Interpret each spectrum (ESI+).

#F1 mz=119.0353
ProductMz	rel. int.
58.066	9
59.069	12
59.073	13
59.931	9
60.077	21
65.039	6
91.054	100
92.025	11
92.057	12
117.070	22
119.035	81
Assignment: The ion is C5H3N4+. This ion alone may not settle the call. Elutes at 3.1 min.

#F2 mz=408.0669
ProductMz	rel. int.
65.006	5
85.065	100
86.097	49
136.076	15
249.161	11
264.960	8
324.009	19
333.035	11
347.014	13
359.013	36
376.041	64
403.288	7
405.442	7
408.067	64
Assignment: Mass differences fit CH4O to 376.041, C2H5NO2 to 333.035. Low-mass fragments fit 136.076 C8H10NO+, 86.097 C5H12N+, 85.065 C5H9O+. Possible markers: 86.097 (leucine or isoleucine immonium). Ranked ion formulas (unconfirmed): C19H19ClNO5S+ (86% of fragment height). Elutes at 3.1 min.

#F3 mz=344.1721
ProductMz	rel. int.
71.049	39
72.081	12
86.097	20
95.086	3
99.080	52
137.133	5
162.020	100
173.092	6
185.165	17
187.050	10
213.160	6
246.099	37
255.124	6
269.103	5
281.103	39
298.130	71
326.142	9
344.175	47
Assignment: Likely formula C17H21N5O3 ([M+H]+, ion C17H22N5O3+). A better scan would help confirm this. Elutes at 3.0 min.
Fragment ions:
- 71.049 C4H7O+
- 72.081 C4H10N+
- 86.097 C5H12N+
- 99.080 C6H11O+
- 137.133 C10H17+
- 173.092 C7H13N2O3+ (loss of C10H9N3)
- 187.050 C10H7N2O2+ (loss of C7H15N3O)
- 246.099 C11H12N5O2+ (loss of C6H10O)
- 255.124 C14H15N4O+ (loss of C3H7NO2)
- 269.103 C14H13N4O2+ (loss of C3H9NO)
- 281.103 C15H13N4O2+ (loss of C2H9NO)
- 298.130 C15H16N5O2+ (loss of C2H6O)
- 344.175 C17H22N5O3+ (precursor)

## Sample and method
Source given for the study: environmental samples
MS platform: Q Exactive
Method: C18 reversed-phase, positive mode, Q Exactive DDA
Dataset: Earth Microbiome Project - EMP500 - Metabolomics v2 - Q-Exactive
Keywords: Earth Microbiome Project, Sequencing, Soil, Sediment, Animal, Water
